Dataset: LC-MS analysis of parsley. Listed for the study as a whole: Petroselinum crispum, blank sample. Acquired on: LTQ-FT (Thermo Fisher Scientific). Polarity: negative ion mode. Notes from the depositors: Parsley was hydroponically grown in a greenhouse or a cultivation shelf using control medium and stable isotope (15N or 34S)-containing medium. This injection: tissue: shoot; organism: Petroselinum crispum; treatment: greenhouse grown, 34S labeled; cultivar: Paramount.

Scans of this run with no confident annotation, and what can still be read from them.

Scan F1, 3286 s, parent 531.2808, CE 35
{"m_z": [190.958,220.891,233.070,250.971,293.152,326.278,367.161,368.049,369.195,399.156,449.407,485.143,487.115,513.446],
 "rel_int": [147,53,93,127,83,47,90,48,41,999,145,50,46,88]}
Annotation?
Ion formula probably C26H43O11-. Another ion of the same compound would help confirm this. Much of the strong signal is not assigned to this ion.

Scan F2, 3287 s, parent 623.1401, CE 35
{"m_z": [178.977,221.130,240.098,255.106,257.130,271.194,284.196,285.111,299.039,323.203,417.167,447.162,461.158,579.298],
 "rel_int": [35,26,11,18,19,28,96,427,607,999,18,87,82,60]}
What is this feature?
Ion formula probably C31H27O14-.

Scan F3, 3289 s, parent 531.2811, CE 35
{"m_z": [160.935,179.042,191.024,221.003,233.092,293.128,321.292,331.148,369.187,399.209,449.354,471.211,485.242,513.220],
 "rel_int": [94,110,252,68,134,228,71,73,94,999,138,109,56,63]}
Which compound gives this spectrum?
Ion formula probably C26H43O11-. Another ion of the same compound would help confirm this. Much of the strong signal is not assigned to this ion.

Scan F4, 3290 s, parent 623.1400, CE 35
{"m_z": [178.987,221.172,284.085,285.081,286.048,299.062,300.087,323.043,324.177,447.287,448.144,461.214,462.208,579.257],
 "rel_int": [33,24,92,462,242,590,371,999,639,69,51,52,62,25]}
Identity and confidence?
Ion formula probably C31H27O14-. A better scan would help confirm this.

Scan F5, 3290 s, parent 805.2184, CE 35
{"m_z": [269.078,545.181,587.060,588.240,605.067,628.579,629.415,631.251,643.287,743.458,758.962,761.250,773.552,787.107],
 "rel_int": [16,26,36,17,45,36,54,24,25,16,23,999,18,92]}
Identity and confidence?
Ion formula probably C37H41O20-. A better scan would help confirm this. Much of the strong signal is not assigned to this ion.

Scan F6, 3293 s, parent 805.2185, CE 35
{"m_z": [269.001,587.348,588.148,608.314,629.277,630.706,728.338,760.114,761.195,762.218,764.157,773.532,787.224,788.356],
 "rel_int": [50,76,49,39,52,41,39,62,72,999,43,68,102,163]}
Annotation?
Ion formula probably C37H41O20-. A better scan would help confirm this. Much of the strong signal is not assigned to this ion.

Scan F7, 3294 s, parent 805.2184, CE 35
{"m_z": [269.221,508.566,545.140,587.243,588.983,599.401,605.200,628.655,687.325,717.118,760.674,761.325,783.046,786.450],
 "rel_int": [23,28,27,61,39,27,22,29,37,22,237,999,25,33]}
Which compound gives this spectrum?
Ion formula probably C37H41O20-. A better scan would help confirm this. Much of the strong signal is not assigned to this ion.

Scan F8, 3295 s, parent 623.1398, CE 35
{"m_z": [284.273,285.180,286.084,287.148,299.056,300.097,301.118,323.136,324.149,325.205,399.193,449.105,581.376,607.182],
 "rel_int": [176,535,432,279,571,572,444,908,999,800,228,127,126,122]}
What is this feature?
Ion formula probably C31H27O14-. A better scan would help confirm this.

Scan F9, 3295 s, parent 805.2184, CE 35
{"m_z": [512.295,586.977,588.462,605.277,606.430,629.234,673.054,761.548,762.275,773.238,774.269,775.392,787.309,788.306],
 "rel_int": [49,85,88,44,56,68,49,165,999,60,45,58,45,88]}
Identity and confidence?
Ion formula probably C37H41O20-. A better scan would help confirm this. Much of the strong signal is not assigned to this ion.

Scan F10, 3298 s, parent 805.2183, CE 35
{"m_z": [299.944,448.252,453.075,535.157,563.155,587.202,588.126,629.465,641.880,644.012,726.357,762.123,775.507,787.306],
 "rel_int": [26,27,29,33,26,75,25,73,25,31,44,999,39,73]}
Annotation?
Ion formula probably C37H41O20-. A better scan would help confirm this. Much of the strong signal is not assigned to this ion.

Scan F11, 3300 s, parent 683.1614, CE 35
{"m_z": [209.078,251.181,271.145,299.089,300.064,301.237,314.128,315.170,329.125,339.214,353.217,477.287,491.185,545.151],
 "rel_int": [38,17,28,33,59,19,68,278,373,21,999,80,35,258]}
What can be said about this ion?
Ion formula probably C33H31O16-. A better scan would help confirm this. Much of the strong signal is not assigned to this ion.

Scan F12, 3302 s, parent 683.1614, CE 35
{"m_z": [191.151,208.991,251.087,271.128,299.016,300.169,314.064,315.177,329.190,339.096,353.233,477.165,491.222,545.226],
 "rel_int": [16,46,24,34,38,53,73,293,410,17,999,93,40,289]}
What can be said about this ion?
Ion formula probably C33H31O16-. A better scan would help confirm this. Much of the strong signal is not assigned to this ion.

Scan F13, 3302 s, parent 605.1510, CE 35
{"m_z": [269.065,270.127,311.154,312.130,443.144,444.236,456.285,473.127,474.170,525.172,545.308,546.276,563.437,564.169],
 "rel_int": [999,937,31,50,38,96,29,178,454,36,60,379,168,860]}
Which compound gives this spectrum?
Composition C28H29O15-; not identified further. A better scan would help confirm this.

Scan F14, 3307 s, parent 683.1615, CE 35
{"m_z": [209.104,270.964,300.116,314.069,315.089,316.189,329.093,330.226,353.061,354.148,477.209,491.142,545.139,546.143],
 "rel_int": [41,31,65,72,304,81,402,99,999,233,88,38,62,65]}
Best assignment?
Ion formula probably C33H31O16-. Estimated probability 0.78.
Annotated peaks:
  209.104 C8H17O6-
  315.089 C17H15O6-
  354.148 C21H22O5-•

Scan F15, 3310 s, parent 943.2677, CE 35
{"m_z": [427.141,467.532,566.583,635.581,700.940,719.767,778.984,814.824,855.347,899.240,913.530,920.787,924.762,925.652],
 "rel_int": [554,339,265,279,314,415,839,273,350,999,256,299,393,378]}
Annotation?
Ion formula probably C48H47O20-. A better scan would help confirm this. Much of the strong signal is not assigned to this ion.

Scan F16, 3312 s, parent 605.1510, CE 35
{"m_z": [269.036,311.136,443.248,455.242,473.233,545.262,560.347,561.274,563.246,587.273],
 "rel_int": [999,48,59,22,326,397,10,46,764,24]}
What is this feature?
Ion formula probably C28H29O15-. A better scan would help confirm this. Much of the strong signal is not assigned to this ion.

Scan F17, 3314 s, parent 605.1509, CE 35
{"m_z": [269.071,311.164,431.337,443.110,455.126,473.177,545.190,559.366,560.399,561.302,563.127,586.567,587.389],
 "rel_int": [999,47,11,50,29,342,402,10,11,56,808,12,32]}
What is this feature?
Ion formula probably C28H29O15-. A better scan would help confirm this. Much of the strong signal is not assigned to this ion.

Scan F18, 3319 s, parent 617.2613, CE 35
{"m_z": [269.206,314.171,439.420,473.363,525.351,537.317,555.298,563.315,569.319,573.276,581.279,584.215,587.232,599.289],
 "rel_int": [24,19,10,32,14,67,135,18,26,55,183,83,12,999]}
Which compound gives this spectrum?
Ion formula probably C33H37N4O8-. Much of the strong signal is not assigned to this ion.

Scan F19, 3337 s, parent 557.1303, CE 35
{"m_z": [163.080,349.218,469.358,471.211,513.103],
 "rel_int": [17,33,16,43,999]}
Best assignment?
Tentative formulas, best first: C28H29O8S2- 0.23. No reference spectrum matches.

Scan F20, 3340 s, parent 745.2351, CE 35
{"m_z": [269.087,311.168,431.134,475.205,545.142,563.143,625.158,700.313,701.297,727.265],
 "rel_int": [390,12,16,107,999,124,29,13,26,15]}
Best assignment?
Ion formula probably C36H41O17-. Much of the strong signal is not assigned to this ion.

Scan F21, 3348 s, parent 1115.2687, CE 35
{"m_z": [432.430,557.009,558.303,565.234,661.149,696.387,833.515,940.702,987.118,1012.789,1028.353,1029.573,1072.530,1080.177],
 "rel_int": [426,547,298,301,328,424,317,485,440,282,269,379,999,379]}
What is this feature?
Ion formula probably C54H51O26-. A better scan would help confirm this. Much of the strong signal is not assigned to this ion.

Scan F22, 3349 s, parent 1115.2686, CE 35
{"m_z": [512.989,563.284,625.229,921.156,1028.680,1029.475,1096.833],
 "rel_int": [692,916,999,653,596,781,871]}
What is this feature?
Ion formula probably C54H51O26-. A better scan would help confirm this. Much of the strong signal is not assigned to this ion.

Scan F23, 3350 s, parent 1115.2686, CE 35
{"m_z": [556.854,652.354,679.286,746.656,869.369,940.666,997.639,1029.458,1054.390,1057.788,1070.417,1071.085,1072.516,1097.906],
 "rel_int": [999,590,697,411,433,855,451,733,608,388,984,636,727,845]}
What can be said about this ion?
Ion formula probably C54H51O26-. A better scan would help confirm this. Much of the strong signal is not assigned to this ion.

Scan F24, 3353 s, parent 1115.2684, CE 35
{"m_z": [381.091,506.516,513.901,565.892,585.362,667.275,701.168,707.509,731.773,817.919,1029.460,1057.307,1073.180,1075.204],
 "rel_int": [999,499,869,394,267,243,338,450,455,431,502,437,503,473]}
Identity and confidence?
Ion formula probably C54H51O26-. A better scan would help confirm this. Much of the strong signal is not assigned to this ion.

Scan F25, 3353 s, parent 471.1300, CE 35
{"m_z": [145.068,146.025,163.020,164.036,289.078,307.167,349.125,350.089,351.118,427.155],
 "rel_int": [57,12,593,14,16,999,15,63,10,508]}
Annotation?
Composition C24H23O10-; not identified further. A better scan would help confirm this. Much of the strong signal is not assigned to this ion.

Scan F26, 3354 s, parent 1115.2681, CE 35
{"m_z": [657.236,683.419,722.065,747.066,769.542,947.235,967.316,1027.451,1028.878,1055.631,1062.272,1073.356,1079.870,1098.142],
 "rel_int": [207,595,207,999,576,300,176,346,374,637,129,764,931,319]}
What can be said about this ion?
Ion formula probably C54H51O26-. A better scan would help confirm this. Much of the strong signal is not assigned to this ion.

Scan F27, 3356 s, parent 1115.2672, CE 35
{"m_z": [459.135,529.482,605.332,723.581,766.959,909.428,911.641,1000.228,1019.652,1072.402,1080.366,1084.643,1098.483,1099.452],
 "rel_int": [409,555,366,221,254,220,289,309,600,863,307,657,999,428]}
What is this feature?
Ion formula probably C54H51O26-. A better scan would help confirm this. Much of the strong signal is not assigned to this ion.

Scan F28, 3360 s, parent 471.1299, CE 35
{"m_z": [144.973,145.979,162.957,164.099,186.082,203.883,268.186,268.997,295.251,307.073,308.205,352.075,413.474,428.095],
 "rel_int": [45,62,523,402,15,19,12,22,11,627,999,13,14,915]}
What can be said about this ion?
Composition C24H23O10-; not identified further. A better scan would help confirm this. Much of the strong signal is not assigned to this ion.

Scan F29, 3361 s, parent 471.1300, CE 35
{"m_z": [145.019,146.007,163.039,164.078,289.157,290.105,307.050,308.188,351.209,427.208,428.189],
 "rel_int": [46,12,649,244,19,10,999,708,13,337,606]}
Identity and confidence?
Composition C24H23O10-; not identified further. A better scan would help confirm this. Much of the strong signal is not assigned to this ion.
